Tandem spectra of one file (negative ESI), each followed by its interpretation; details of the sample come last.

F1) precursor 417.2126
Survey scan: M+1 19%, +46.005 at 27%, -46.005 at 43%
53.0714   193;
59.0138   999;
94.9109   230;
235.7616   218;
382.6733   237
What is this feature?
Best ion formula, uncertain: C20H33O9-. It comes off at 29.2 min. Collision energy 30.
Annotated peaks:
59.0138 = C2H3O2-

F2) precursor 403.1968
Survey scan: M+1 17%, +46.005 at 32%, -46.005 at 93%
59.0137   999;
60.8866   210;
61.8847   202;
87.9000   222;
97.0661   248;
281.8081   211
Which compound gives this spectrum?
Best ion formula, uncertain: C19H31O9-. It comes off at 29.2 min. Collision energy 30.
Annotated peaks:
97.0661 = C6H9O-
59.0137 = C2H3O2-

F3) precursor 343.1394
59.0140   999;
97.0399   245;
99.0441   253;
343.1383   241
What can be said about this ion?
Best ion formula, uncertain: C16H23O8-. The spectrum may be mixed. It comes off at 29.2 min. Collision energy 30.
Annotated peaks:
343.1383 = C16H23O8- precursor
59.0140 = C2H3O2-

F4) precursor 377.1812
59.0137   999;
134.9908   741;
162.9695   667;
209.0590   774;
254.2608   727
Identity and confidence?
Composition C17H29O9-; not identified further. This scan alone may not settle the call. Some main peaks are unassigned, so the spectrum may be mixed. The spectrum may be mixed. It comes off at 29.2 min. Collision energy 30.

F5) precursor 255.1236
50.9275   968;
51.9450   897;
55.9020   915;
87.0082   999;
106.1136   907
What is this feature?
Composition C13H19O5-; not identified further. The spectrum may be mixed. It comes off at 29.2 min. Collision energy 30.

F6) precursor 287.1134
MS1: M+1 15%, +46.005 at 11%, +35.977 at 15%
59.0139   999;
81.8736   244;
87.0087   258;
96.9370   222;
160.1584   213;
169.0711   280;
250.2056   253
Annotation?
Best ion formula, uncertain: C13H19O7-. It comes off at 29.3 min. Collision energy 30.
Annotated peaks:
169.0711 = C5H13O6-
87.0087 = C3H3O3-
59.0139 = C2H3O2-

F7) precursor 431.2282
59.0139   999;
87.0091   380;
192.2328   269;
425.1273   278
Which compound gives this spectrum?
Best ion formula, uncertain: C21H35O9-. The spectrum may be mixed. It comes off at 29.2 min. Collision energy 30.
Annotated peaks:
87.0091 = C3H3O3-
59.0139 = C2H3O2-

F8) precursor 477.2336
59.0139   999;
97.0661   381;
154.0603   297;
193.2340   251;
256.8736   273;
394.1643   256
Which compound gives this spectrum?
Best ion formula, uncertain: C22H37O11-. This scan alone may not settle the call. The spectrum may be mixed. It comes off at 29.2 min. Collision energy 30.
Annotated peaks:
394.1643 = C20H26O8-•
97.0661 = C6H9O-
59.0139 = C2H3O2-

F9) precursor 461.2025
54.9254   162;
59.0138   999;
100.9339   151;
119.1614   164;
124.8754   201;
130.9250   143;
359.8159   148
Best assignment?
Best ion formula, uncertain: C21H33O11-. This scan alone may not settle the call. The spectrum may be mixed. It comes off at 29.2 min. Collision energy 30.
Annotated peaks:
59.0138 = C2H3O2-

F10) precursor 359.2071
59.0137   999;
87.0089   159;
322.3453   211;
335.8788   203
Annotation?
Best ion formula, uncertain: C18H31O7-. The spectrum may be mixed. It comes off at 29.2 min. Collision energy 30.
Annotated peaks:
87.0089 = C3H3O3-
59.0137 = C2H3O2-

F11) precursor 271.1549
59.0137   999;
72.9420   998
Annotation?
Composition C14H23O5-; not identified further. This scan alone may not settle the call. The spectrum may be mixed. It comes off at 29.2 min. Collision energy 30.
Annotated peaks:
59.0137 = C2H3O2-

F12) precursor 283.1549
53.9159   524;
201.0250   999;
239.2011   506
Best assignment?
Best ion formula, uncertain: C15H23O5-. This scan alone may not settle the call. The spectrum may be mixed. It comes off at 29.2 min. Collision energy 30.

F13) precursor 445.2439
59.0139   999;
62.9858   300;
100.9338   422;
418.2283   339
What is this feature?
Best ion formula, uncertain: C22H37O9-. This scan alone may not settle the call. Some main peaks are unassigned, so the spectrum may be mixed. The spectrum may be mixed. It comes off at 29.2 min. Collision energy 30.

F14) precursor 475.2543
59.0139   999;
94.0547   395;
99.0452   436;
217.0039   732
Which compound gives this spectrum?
Best ion formula, uncertain: C23H39O10-. This ion alone may not settle the call. The spectrum may be mixed. It comes off at 29.2 min. Collision energy 30.
Annotated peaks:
99.0452 = C5H7O2-
59.0139 = C2H3O2-

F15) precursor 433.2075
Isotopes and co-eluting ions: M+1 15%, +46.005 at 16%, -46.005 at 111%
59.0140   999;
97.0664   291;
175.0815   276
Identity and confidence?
Best ion formula, uncertain: C20H33O10-. It comes off at 29.2 min. Collision energy 30.
Annotated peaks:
97.0664 = C6H9O-
59.0140 = C2H3O2-

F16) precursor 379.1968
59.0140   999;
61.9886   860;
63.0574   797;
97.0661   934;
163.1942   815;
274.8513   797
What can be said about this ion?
Best ion formula, uncertain: C17H31O9-. This scan alone may not settle the call. Some main peaks are unassigned, so the spectrum may be mixed. The spectrum may be mixed. It comes off at 29.2 min. Collision energy 30.

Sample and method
Instrument: Thermo Orbitrap ID-X Tribrid
Run type: pooled QC
Method: negative mode lipidomics, C18
Sample: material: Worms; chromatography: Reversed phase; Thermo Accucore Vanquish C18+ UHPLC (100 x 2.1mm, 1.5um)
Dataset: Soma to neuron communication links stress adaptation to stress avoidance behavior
